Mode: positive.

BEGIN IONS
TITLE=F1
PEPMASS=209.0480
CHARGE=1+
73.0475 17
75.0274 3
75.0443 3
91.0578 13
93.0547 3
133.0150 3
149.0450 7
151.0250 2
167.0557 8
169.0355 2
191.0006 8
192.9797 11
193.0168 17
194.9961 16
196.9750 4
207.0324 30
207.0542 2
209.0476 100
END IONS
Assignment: Reads as siloxane background ion. RT 3 s.

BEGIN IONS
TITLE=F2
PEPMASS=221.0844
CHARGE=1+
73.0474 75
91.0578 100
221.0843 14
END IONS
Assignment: Reads as metal adduct ion. RT 3 s.

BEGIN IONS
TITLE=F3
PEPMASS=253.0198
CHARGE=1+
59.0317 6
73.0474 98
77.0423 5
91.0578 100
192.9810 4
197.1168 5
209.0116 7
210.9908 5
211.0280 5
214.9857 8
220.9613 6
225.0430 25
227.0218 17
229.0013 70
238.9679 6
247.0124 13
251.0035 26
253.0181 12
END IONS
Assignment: Likely iron adduct ion: FeC7H17O4S+. RT 4 s.

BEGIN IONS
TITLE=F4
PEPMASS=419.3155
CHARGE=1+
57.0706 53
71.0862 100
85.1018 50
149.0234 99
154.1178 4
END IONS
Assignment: Low-mass fragments fit 149.0234 C8H5O3+, 85.1018 C6H13+, 71.0862 C5H11+. Often a marker: 149.0234 (phthalate); isomers are possible. RT 4 s.

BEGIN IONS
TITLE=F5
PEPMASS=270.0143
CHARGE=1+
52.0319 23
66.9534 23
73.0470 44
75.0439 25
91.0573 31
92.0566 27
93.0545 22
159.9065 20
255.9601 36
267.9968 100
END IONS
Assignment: Likely magnesium adduct ion: MgC14H7O3Na+. A better scan would help confirm this. RT 5 s.

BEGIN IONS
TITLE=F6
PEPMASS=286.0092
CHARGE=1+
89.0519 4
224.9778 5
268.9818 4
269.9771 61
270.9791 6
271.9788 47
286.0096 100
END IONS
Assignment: Reads as inorganic or metal-containing ion. A better scan would help confirm this. RT 6 s.

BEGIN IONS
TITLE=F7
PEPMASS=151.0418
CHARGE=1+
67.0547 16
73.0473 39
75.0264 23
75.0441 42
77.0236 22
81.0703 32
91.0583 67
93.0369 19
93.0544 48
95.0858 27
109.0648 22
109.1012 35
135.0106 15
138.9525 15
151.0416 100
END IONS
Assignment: Low-mass fragments fit 77.0236 C2H5O3+, 75.0441 C3H7O2+. RT 6 s.

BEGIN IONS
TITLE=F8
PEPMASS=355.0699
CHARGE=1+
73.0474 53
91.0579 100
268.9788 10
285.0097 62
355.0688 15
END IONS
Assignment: Reads as siloxane background ion. RT 6 s.

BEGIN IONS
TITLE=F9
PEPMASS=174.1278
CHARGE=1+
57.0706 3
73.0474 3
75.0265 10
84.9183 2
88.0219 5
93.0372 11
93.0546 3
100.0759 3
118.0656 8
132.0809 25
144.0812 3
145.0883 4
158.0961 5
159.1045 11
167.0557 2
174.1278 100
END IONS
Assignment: Tentatively 2,2,4-Trimethyl-1,2-dihydroquinoline, CC1=CC(C)(C)Nc2ccccc21 or a related isomer (C12H15N, [M+H]+). RT 7 s.
Chance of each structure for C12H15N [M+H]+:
- 2,2,4-Trimethyl-1,2-dihydroquinoline, CC1=CC(C)(C)Nc2ccccc21: 0.40
- other: 0.60
Peak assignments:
- 174.1278: precursor
- 159.1045: C11H13N+•
- 158.0961: C11H12N+ loss of CH4
- 145.0883: C10H11N+•
- 144.0812: C10H10N+ loss of C2H6
- 132.0809: C9H10N+ loss of C3H6
- 118.0656: C8H8N+ loss of C4H8
- 57.0706: C4H9+

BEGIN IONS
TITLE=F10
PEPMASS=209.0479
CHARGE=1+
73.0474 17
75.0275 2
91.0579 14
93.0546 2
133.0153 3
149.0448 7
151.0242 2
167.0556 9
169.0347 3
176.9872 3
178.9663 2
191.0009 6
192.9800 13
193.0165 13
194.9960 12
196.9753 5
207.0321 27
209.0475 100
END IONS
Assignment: Reads as siloxane background ion. RT 8 s.

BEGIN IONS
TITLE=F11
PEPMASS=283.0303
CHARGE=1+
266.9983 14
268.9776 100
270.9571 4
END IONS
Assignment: Reads as inorganic or metal-containing ion. RT 9 s.

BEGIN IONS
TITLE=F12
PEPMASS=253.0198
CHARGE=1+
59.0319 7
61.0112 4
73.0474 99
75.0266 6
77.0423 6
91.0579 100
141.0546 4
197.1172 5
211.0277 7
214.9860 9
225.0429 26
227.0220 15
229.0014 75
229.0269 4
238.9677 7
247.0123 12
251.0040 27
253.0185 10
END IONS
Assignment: Likely iron adduct ion: FeC7H17O4S+. RT 9 s.

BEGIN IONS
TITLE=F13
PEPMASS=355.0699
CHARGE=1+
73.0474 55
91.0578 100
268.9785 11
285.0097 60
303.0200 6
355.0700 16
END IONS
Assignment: Reads as siloxane background ion. RT 11 s.

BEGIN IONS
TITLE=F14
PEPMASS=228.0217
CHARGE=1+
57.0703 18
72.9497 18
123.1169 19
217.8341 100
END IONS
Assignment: Reads as inorganic or metal-containing ion. RT 12 s.

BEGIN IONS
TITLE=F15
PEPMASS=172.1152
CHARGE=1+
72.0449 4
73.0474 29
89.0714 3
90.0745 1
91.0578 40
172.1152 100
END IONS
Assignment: No confident match or formula. RT 14 s.

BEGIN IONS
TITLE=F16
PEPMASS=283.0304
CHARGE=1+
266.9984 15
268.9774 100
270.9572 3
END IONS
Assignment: Reads as inorganic or metal-containing ion. RT 14 s.

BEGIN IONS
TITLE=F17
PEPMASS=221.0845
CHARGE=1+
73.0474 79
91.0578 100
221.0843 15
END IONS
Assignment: Reads as metal adduct ion. RT 16 s.

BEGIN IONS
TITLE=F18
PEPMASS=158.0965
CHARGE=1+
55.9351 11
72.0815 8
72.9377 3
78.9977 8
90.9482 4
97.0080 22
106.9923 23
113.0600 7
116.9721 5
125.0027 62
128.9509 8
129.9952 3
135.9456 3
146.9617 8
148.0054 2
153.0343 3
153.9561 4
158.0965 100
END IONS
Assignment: Best ion formula, uncertain: C11H12N+. May be an in-source fragment. Some main peaks are unassigned, so the spectrum may be mixed. RT 17 s.

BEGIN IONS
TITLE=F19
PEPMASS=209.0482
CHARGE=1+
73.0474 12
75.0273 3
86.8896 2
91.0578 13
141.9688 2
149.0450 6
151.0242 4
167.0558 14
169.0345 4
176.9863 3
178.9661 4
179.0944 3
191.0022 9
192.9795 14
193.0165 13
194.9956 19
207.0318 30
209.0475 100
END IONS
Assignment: Reads as siloxane background ion. RT 18 s.

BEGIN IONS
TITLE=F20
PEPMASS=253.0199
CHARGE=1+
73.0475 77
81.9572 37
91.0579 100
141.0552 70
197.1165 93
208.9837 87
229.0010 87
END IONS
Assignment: Likely iron adduct ion: FeC7H17O4S+. A better scan would help confirm this. RT 20 s.

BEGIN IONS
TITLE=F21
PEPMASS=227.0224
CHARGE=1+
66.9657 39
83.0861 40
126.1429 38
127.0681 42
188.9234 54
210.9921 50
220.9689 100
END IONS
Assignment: Reads as inorganic or metal-containing ion. A better scan would help confirm this. RT 21 s.

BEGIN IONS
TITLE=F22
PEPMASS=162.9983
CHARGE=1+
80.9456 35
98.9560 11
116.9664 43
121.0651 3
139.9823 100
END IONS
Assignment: Reads as inorganic or metal-containing ion. RT 21 s.

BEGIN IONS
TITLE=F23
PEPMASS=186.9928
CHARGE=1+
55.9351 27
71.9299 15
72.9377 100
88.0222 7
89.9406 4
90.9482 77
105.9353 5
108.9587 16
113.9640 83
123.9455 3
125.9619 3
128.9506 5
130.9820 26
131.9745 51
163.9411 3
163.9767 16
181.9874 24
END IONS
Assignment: Reads as inorganic or metal-containing ion. RT 21 s.

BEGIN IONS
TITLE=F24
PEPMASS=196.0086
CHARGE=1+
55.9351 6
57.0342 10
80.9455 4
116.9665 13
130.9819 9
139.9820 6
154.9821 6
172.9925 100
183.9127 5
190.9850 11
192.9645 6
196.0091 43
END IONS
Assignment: Reads as inorganic or metal-containing ion. RT 22 s.

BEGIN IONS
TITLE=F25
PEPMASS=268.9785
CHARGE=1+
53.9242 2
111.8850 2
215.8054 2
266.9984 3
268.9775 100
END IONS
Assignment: Reads as inorganic or metal-containing ion. RT 23 s.

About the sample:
MS platform: Q Exactive HF
Run type: blank
Method: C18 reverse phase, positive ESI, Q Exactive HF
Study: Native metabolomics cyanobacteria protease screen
